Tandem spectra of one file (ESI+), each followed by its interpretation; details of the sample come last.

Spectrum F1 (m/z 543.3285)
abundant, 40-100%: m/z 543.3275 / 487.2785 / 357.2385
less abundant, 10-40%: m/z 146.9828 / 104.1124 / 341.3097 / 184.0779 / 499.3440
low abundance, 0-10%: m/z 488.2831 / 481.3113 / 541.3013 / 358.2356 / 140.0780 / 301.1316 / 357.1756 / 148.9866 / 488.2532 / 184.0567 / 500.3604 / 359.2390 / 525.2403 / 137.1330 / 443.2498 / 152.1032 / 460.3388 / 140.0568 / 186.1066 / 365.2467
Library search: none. No confident formula. Mass differences fit CO2 to 499.3440. By mass alone: 137.1330 C10H17+. Observed at 6.4 min.

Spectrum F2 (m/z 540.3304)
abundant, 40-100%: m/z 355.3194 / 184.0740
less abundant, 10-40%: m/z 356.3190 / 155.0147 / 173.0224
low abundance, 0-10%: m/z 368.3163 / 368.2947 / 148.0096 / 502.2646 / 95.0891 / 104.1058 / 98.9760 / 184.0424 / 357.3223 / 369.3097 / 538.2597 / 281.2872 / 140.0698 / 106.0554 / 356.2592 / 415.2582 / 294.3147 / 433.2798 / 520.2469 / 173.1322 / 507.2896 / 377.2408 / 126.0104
Likely the lipid LPS 19:0 (C25H50NO9P, [M+H]+). Observed at 6.8 min.
Peak formulas, by exact mass: 368.3163 C22H42NO3+; 368.2947 C18H43NO4P+; 356.3190 C21H42NO3+; 355.3194 C22H43O3+; 281.2872 C19H37O+; 184.0740 C5H15NO4P+; 173.0224 C3H10O6P+

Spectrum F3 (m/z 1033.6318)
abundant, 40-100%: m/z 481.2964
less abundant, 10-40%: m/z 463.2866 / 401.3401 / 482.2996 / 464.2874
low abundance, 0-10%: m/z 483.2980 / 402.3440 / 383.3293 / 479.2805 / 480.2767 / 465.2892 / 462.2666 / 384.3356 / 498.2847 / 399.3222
Best ion formula, uncertain: C54H97O14S2+. Class: Steroids and steroid derivatives. Observed at 5.3 min.
Peak formulas, by exact mass: 401.3401 C27H45O2+; 383.3293 C27H43O+

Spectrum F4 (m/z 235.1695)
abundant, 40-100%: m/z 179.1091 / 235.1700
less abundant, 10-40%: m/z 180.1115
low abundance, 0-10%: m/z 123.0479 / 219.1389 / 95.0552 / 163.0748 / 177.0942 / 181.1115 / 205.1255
Likely formula C15H22O2 ([M+H]+, ion C15H23O2+). A better scan would help confirm this. Observed at 6.0 min.
Peak formulas, by exact mass: 235.1700 precursor; 219.1389 C14H19O2+; 179.1091 C11H15O2+

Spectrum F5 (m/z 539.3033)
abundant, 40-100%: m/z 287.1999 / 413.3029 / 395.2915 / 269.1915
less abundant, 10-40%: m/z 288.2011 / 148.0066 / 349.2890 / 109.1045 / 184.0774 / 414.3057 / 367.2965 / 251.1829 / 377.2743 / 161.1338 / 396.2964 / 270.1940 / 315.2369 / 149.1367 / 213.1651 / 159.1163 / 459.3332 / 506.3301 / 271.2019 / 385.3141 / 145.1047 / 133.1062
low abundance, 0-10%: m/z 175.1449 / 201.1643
Likely formula C27H48O7S ([M+Na]+, ion C27H48NaO7S+). Class: Steroids and steroid derivatives. A better scan would help confirm this. Observed at 5.6 min.
Peak formulas, by exact mass: 413.3029 C25H42NaO3+; 377.2743 C20H41O4S+; 367.2965 C24H40NaO+; 315.2369 C18H35O2S+; 213.1651 C16H21+; 201.1643 C15H21+; 161.1338 C12H17+; 145.1047 C8H17S+; 133.1062 C7H17S+

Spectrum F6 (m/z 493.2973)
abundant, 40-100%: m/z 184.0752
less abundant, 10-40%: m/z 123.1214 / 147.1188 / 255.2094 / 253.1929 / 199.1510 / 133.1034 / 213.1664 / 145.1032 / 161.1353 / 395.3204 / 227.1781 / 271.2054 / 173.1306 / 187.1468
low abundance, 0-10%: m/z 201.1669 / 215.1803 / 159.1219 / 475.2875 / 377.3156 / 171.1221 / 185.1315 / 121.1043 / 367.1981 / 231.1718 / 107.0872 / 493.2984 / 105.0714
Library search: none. No confident formula. By mass alone: 107.0872 C8H11+, 105.0714 C8H9+. Observed at 5.5 min.

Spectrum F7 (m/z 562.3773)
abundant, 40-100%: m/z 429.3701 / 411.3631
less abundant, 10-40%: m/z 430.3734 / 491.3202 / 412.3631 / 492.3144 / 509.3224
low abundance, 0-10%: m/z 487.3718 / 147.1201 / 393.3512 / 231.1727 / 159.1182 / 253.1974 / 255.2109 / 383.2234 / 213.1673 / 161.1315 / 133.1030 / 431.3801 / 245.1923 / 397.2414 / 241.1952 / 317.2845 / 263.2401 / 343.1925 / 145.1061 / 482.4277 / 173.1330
Likely formula C29H52O7S ([M+NH4]+, ion C29H56NO7S+). Observed at 6.1 min.

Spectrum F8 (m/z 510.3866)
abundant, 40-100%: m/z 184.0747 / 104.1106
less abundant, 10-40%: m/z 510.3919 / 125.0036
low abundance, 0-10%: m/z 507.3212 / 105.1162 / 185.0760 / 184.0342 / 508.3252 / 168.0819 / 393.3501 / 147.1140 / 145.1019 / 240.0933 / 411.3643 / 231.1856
Likely the lipid LPC O-18:0 (C26H56NO6P, [M+H]+). Observed at 6.6 min.
Peak formulas, by exact mass: 510.3919 precursor; 184.0747 C5H15NO4P+

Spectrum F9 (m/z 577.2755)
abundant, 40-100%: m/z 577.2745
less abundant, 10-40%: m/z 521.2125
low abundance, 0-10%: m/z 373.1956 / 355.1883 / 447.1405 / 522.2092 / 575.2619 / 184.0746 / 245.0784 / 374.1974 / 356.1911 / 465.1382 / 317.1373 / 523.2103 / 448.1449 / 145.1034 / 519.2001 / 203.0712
Likely formula C32H42O8 ([M+Na]+, ion C32H42NaO8+). Observed at 7.6 min.
Peak formulas, by exact mass: 577.2745 precursor; 521.2125 C28H34NaO8+; 447.1405 C24H24NaO7+; 373.1956 C29H25+; 355.1883 C20H28NaO4+; 245.0784 C12H14NaO4+

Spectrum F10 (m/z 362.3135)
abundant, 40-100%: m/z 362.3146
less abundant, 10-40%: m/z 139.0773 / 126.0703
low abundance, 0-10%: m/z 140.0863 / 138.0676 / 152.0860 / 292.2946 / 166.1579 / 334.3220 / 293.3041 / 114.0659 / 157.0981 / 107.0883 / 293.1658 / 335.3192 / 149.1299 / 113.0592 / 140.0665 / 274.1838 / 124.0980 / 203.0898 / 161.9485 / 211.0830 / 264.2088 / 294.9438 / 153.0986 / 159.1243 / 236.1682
Best ion formula, uncertain: C20H41N3NaO+. This ion alone may not settle the call. Observed at 6.2 min.

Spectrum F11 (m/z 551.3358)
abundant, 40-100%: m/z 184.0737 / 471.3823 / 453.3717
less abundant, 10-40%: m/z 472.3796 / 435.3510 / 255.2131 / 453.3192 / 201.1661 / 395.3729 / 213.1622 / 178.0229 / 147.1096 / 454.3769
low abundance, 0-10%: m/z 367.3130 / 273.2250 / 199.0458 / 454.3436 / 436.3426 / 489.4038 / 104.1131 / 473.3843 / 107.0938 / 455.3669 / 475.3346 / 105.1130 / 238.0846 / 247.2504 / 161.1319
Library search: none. No confident formula. Mass differences fit SO3 to 471.3823. By mass alone: 105.1130 C3H13N4+. Observed at 6.9 min.

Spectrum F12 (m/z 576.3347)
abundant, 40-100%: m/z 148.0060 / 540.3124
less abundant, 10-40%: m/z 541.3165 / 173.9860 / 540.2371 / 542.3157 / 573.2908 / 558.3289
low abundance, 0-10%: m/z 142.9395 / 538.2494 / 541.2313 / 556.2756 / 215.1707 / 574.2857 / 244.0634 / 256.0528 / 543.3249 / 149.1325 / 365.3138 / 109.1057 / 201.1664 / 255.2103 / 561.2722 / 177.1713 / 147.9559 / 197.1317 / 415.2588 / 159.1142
Best ion formula, uncertain: C30H51NNaO6S+. Class: Steroids and steroid derivatives. Observed at 5.4 min.
Peak formulas, by exact mass: 558.3289 C30H49NNaO5S+; 173.9860 C5H4NO4S+; 149.1325 C11H17+
Candidates for C30H51NO6S [M+Na]+, with the chance of each: CC(C=CC(C)C1CCC2C3C(O)CC4CC(O)CCC4(C)C3CCC12C)C(C)C(=O)NCCS(=O)(=O)O (in silico): 0.07; CC(C)C(C=CC(C)C1CCC2C3C(O)CC4CC(O)CCC4(C)C3CCC12C)C(=O)NCCS(=O)(=O)O (in silico): 0.03; other: 0.90

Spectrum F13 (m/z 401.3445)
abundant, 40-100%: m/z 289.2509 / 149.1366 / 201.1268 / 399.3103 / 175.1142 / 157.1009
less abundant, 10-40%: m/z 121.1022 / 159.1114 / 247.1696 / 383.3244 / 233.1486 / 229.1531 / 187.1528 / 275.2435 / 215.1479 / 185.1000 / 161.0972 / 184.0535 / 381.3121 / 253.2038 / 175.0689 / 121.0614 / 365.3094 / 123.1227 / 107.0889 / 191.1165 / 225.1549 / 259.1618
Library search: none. No confident formula. By mass alone: 121.1022 C9H13+. Observed at 7.8 min.

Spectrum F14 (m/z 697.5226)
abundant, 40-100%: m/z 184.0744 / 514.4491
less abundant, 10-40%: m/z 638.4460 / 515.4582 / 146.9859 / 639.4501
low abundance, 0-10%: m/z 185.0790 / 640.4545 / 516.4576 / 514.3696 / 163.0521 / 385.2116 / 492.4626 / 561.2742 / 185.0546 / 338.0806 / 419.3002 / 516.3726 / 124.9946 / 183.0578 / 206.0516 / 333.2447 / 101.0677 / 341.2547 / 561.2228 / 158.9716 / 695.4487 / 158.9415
Best ion formula, uncertain: C39H74N2O6P+. Observed at 7.9 min.
Peak formulas, by exact mass: 639.4501 C35H64N2O6P+; 514.3696 C28H53NO5P+; 184.0744 C5H15NO4P+; 146.9859 C4H4O4P+

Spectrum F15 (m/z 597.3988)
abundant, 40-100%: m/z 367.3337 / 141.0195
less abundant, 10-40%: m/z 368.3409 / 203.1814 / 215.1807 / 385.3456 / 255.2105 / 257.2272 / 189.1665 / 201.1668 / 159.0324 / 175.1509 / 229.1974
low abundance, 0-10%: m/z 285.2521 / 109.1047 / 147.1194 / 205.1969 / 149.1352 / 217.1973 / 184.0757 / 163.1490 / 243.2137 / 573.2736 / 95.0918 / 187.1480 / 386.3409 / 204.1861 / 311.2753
Best ion formula, uncertain: C33H57O9+. This ion alone may not settle the call. Observed at 5.5 min.

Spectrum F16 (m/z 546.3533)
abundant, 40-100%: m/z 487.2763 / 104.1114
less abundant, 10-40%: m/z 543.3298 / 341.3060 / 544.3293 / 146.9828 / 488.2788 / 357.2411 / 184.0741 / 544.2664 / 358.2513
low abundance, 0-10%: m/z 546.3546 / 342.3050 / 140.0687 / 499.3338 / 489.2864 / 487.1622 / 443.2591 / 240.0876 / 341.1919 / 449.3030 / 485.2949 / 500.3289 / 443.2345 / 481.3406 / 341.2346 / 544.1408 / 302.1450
Best ion formula, uncertain: C26H54NNaO7P+. Observed at 6.4 min.

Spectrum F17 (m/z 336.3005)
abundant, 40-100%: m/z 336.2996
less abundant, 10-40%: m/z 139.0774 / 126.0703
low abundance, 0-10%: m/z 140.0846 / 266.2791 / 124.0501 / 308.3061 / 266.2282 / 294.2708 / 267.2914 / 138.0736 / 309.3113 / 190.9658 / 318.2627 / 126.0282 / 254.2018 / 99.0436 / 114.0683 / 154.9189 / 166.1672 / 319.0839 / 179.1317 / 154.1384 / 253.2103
Best ion formula, uncertain: C20H38N3O+. A better scan would help confirm this. Observed at 6.2 min.

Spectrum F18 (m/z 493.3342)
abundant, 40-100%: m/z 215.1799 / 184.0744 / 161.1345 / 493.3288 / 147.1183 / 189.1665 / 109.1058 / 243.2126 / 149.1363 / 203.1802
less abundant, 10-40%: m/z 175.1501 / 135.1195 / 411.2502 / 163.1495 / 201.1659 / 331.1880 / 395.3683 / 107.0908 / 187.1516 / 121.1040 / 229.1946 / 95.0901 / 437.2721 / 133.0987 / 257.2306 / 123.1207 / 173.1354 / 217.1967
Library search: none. No confident formula. Mass differences fit C4H8 to 437.2721. By mass alone: 163.1495 C12H19+, 147.1183 C11H15+. Observed at 6.9 min.

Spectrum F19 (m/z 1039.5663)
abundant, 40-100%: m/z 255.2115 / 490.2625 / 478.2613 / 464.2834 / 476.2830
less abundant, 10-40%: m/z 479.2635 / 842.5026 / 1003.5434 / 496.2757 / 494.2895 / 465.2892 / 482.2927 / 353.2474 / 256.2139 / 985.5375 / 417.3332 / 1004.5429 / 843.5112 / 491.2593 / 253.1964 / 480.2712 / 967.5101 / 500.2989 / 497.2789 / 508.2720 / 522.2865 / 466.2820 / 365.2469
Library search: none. No confident formula. Mass differences fit H2O + NH3 to 1004.5429, 3 H2O to 985.5375. Observed at 4.8 min.

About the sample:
Source given for the study: animalia
MS platform: maXis
Preparation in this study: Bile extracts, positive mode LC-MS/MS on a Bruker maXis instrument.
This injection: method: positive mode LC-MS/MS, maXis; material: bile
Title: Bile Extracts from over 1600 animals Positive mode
